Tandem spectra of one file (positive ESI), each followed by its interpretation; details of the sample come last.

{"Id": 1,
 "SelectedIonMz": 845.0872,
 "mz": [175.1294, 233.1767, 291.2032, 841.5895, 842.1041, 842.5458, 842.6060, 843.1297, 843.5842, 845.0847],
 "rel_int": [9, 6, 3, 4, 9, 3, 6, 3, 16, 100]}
Unassigned. Retention 8.6 min.

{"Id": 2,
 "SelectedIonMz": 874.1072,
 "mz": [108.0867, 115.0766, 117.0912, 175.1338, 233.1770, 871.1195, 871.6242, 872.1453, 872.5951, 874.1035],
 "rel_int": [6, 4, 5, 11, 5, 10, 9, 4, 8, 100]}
Small ions: 117.0912 C6H13O2+. Retention 8.8 min.

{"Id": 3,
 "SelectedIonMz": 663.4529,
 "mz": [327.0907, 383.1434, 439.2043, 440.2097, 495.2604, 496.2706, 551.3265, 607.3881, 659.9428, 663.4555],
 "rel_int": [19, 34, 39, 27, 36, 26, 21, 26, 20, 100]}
Ion C42H64O4P+, likely [M+H]+ of C42H63O4P; structure open. Retention 10.0 min.

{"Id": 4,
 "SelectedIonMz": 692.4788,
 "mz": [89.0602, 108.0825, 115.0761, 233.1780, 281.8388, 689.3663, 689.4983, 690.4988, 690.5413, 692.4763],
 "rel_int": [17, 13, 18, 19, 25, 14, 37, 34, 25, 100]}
Small ions: 115.0761 C6H11O2+, 89.0602 C4H9O2+. Retention 9.1 min.

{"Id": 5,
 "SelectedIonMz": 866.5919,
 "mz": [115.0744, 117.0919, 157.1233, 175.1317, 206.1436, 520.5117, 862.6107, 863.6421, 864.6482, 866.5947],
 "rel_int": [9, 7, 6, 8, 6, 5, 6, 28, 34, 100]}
Ion formula probably C48H85NO10P+. This scan alone may not settle the call. Retention 8.6 min.

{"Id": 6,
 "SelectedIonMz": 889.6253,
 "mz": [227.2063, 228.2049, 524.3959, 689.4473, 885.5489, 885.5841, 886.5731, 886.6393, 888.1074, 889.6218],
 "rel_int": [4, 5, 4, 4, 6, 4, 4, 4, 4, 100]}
Ion formula probably C46H90NaO14+. This scan alone may not settle the call. Retention 8.6 min.

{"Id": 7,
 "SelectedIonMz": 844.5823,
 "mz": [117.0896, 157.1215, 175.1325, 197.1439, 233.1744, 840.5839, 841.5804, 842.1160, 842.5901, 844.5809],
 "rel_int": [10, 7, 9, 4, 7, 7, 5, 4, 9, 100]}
Ion formula probably C47H84NNaO8P+. This ion alone may not settle the call. Retention 8.6 min.

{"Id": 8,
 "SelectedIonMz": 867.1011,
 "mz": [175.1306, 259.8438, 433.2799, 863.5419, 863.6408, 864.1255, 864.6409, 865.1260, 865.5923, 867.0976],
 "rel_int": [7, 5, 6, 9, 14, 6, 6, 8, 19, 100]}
No confident match or formula. Retention 8.6 min.

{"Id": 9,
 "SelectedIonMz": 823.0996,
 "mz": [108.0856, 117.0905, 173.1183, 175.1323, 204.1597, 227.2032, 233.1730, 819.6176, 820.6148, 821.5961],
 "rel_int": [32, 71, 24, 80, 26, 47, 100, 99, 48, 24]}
Unassigned. Retention 8.7 min.

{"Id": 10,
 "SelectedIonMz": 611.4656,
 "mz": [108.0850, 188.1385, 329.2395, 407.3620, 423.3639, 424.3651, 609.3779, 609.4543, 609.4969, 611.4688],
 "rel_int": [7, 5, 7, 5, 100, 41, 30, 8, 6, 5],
 "ion": ["", "", "", "", "C30H47O+", "", "", "", "", "C39H63O5+ precursor"]}
Ion C39H63O5+, likely [M+H]+ of C39H62O5; structure open. Likely class: Prenol lipids. This scan alone may not settle the call. Estimated probability 0.81. Retention 8.6 min.

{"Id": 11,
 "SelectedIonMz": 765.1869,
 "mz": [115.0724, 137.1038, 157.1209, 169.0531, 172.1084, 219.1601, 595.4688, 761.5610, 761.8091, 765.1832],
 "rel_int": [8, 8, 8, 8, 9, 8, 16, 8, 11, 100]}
Ion formula probably C32H38NaO20+. This scan alone may not settle the call. Retention 9.7 min.

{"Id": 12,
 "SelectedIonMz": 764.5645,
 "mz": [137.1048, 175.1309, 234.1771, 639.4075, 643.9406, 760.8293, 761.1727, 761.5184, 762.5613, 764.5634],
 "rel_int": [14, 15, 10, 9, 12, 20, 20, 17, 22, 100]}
Ion formula C42H79NNaO9+; adduct and structure open. This ion alone may not settle the call. Retention 8.9 min.

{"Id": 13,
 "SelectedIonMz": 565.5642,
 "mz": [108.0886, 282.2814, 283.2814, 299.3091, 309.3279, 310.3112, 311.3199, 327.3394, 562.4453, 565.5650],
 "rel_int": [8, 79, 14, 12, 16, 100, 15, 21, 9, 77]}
Ion formula C36H73N2O2+; adduct and structure open. This scan alone may not settle the call. Retention 8.8 min.

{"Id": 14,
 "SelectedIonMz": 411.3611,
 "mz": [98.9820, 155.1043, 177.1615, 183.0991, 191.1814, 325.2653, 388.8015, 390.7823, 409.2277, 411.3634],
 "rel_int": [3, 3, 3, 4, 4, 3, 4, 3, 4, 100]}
Ion formula probably C29H47O+. This scan alone may not settle the call. Retention 9.5 min.

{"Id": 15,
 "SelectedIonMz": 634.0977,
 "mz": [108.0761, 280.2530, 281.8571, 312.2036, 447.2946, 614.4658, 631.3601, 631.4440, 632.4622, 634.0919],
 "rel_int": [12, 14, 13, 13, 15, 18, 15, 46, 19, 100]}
Not annotated. Retention 8.7 min.

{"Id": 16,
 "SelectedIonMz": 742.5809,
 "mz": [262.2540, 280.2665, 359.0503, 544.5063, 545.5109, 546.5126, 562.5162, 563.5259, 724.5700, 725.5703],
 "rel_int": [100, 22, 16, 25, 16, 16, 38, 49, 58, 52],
 "ion": ["C18H32N+", "", "", "", "", "", "", "", "C42H78NO8+ (loss of H2O)", ""]}
Ion C42H80NO9+, likely [M+H]+ of C42H79NO9; structure open. This scan alone may not settle the call. Estimated probability 0.74. Retention 8.9 min.

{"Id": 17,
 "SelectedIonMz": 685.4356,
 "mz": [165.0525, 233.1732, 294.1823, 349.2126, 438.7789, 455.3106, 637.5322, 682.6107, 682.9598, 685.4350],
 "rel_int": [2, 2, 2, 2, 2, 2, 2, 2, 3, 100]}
Ion formula C42H63NaO4P+; adduct and structure open. This ion alone may not settle the call. Retention 10.0 min.

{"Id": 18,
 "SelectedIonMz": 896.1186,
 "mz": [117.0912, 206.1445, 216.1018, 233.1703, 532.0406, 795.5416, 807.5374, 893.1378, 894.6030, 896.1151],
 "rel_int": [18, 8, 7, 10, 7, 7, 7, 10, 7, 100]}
Small ions: 117.0912 C6H13O2+. Retention 8.7 min.

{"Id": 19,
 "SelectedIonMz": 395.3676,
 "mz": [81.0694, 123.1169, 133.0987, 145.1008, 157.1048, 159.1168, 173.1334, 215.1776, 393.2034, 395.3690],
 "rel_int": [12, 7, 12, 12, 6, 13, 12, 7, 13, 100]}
Ion formula C29H47+; adduct and structure open. This scan alone may not settle the call. Retention 9.1 min.

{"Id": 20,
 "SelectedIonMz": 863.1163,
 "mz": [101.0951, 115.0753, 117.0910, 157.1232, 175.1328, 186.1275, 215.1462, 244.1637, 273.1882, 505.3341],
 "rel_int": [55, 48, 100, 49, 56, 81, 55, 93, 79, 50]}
Small ions: 117.0910 C6H13O2+, 115.0753 C6H11O2+. Retention 8.8 min.

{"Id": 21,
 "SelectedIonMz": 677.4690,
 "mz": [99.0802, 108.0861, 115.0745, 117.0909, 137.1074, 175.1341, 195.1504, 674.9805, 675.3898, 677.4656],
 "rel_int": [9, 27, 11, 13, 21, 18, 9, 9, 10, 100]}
Small ions: 137.1074 C8H13N2+, 117.0909 C6H13O2+. Retention 9.2 min.

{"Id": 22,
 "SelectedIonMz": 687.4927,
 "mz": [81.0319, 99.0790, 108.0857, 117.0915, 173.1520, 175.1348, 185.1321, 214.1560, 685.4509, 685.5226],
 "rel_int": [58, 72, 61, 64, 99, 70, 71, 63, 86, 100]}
Small ions: 117.0915 C6H13O2+. Retention 8.9 min.

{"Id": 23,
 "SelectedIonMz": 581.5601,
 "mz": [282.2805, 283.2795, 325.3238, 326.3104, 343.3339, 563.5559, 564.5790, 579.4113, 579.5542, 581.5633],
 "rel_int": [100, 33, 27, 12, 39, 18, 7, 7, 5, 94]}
Ion formula C36H73N2O3+; adduct and structure open. This scan alone may not settle the call. Retention 10.1 min.

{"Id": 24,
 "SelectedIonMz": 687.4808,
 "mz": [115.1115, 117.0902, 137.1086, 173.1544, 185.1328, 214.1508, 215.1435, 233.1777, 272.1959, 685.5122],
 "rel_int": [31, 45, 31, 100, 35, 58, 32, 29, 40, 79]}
Small ions: 173.1544 C10H21O2+, 115.1115 C7H15O+. Retention 8.9 min.

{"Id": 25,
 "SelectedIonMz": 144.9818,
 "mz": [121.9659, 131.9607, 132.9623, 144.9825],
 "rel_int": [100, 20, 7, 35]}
Reads as iron adduct ion (FeC3H7NO2+). Estimated probability 0.95. Retention 10.3 min.

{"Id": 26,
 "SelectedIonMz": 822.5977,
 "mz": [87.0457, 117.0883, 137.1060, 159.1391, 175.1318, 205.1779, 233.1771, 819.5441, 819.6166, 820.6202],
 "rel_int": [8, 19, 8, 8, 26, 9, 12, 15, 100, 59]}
Ion formula probably C47H85NO8P+. This scan alone may not settle the call. Some main peaks are unassigned, so the spectrum may be mixed. Retention 8.6 min.

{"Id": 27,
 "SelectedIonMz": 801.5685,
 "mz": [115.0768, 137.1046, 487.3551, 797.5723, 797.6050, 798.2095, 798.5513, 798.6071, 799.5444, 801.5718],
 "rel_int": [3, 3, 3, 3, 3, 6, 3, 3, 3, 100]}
Ion formula probably C42H82NaO12+. This scan alone may not settle the call. Retention 8.7 min.

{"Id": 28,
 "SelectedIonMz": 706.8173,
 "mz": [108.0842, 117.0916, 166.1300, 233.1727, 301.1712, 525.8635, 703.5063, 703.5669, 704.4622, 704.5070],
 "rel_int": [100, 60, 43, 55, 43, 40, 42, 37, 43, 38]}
Small ions: 117.0916 C6H13O2+. Retention 9.1 min.

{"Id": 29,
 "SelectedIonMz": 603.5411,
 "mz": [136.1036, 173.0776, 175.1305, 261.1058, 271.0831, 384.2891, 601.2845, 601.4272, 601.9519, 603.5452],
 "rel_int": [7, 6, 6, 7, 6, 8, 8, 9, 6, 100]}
Ion formula probably C36H72N2NaO3+. This ion alone may not settle the call. Retention 10.0 min.

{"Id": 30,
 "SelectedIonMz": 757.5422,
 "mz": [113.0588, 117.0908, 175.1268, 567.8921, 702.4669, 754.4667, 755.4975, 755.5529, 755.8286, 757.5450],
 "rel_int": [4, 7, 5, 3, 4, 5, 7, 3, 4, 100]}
Ion formula probably C40H78NaO11+. This ion alone may not settle the call. Retention 8.8 min.
